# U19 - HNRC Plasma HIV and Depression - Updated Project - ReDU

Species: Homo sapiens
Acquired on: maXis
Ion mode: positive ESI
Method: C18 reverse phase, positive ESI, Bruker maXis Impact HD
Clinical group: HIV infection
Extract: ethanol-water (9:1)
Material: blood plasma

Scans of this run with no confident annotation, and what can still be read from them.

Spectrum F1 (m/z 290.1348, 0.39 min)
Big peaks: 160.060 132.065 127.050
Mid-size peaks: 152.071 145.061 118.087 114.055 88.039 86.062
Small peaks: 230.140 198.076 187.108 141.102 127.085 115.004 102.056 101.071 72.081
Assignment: Assigned ions: 160.060 C6H10NO4+, 132.065 C5H10NO3+. Tentative composition C11H20N3O6+. (p = 0.69)

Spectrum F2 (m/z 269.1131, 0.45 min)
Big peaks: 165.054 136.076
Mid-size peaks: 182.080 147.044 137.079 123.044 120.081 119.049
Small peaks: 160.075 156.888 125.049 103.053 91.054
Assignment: Assigned ions: 165.054 C9H9O3+, 147.044 C9H7O2+, 136.076 C8H10NO+, 123.044 C7H7O2+, 120.081 C8H10N+, 119.049 C8H7O+. [M+H]+ of C12H16N2O5; a weak lead is Ser-Tyr, NC(CO)C(=O)NC(Cc1ccc(O)cc1)C(=O)O or something close to it. Likely class: Carboxylic acids and derivatives. (p = 0.56).
Structure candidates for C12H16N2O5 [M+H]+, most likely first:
0.56 Ser-Tyr, NC(CO)C(=O)NC(Cc1ccc(O)cc1)C(=O)O
0.03 Tyrosyl-Serine, NC(Cc1ccc(O)cc1)C(=O)NC(CO)C(=O)O
0.41 other

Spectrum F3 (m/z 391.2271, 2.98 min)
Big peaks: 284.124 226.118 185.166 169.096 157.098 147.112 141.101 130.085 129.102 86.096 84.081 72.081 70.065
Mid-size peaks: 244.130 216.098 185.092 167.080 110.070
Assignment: By mass alone: 86.096 C5H12N+, 84.081 C5H10N+, 72.081 C4H10N+, 70.065 C4H8N+. Commonly read as 86.096 (leucine or isoleucine immonium), 84.081 (lysine or pipecolate immonium), 70.065 (proline immonium), though other structures fit.

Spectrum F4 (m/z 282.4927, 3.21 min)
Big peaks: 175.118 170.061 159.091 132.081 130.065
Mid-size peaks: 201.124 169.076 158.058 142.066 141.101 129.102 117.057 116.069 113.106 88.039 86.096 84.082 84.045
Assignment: No confident match or formula.

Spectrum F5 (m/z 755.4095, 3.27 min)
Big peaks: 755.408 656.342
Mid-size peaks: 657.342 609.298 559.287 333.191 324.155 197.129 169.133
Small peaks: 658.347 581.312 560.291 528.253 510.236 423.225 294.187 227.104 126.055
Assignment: Peaks explained: 559.287 C27H39N6O7+, 197.129 C10H17N2O2+, 169.133 C9H17N2O+. Likely formula C37H54N8O9 ([M+H]+, ion C37H55N8O9+). (p = 0.89)

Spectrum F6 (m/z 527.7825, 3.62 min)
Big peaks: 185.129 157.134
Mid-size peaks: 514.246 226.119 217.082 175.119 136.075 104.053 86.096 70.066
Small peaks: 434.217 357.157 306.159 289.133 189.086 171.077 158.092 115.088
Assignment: By mass alone: 158.092 C6H12N3O2+, 157.134 C8H17N2O+, 136.075 C8H10NO+, 86.096 C5H12N+. Commonly read as 86.096 (leucine or isoleucine immonium), though other structures fit.

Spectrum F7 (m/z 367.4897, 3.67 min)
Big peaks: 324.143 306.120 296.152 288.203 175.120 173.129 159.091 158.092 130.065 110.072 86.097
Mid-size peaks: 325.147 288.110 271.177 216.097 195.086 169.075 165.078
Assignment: By mass alone: 159.091 C10H11N2+, 158.092 C6H12N3O2+, 130.065 C9H8N+, 110.072 C5H8N3+, 86.097 C5H12N+. Commonly read as 159.091 (tryptophan immonium), 130.065 (indole methylene), 110.072 (histidine immonium), though other structures fit.

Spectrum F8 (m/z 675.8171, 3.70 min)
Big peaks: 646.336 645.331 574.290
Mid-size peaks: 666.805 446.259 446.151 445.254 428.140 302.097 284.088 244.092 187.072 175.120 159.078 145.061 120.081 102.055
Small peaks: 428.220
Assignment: By mass alone: 145.061 C5H9N2O3+, 120.081 C8H10N+, 102.055 C4H8NO2+. Commonly read as 120.081 (phenylalanine immonium), though other structures fit.

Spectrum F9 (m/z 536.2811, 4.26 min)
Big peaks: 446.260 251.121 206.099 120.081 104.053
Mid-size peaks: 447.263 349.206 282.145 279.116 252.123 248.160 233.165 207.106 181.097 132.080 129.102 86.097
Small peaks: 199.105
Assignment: By mass alone: 129.102 C6H13N2O+, 120.081 C8H10N+, 86.097 C5H12N+. Commonly read as 120.081 (phenylalanine immonium), though other structures fit.

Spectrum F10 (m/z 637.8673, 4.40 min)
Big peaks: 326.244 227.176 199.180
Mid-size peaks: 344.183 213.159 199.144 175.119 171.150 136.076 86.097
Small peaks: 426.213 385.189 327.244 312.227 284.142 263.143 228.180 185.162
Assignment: By mass alone: 171.150 C9H19N2O+, 136.076 C8H10NO+, 86.097 C5H12N+. Commonly read as 86.097 (leucine or isoleucine immonium), though other structures fit.

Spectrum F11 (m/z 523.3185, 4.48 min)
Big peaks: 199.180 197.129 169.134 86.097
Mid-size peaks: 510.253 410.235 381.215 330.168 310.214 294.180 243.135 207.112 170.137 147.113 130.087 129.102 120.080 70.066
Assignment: By mass alone: 169.134 C9H17N2O+, 147.113 C6H15N2O2+, 130.087 C6H12NO2+, 86.097 C5H12N+. Commonly read as 86.097 (leucine or isoleucine immonium), though other structures fit.

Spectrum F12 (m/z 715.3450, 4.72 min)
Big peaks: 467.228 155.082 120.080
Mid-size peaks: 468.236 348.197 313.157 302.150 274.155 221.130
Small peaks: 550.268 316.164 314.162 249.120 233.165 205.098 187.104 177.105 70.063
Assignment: Assigned ions: 467.228 C25H31N4O5+, 155.082 C7H11N2O2+, 120.080 C8H10N+. Likely formula C38H46N6O8 ([M+H]+, ion C38H47N6O8+). (p = 0.85)

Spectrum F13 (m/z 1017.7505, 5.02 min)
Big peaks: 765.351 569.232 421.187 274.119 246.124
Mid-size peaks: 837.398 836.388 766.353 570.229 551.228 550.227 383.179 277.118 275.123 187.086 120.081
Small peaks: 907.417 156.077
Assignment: By mass alone: 156.077 C6H10N3O2+, 120.081 C8H10N+.

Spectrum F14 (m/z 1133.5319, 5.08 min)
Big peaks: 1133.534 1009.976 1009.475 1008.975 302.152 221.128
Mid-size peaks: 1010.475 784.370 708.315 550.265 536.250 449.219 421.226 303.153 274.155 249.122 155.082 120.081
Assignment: By mass alone: 155.082 C7H11N2O2+, 120.081 C8H10N+. Commonly read as 120.081 (phenylalanine immonium), though other structures fit.

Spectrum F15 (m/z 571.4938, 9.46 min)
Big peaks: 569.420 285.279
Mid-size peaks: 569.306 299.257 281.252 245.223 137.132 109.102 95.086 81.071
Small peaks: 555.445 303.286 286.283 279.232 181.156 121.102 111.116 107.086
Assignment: By mass alone: 111.116 C8H15+, 107.086 C8H11+.

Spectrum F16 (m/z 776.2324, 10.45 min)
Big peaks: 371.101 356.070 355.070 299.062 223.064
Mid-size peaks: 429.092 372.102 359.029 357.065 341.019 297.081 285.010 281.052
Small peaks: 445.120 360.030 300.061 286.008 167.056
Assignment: By mass alone: 167.056 C6H7N4O2+.
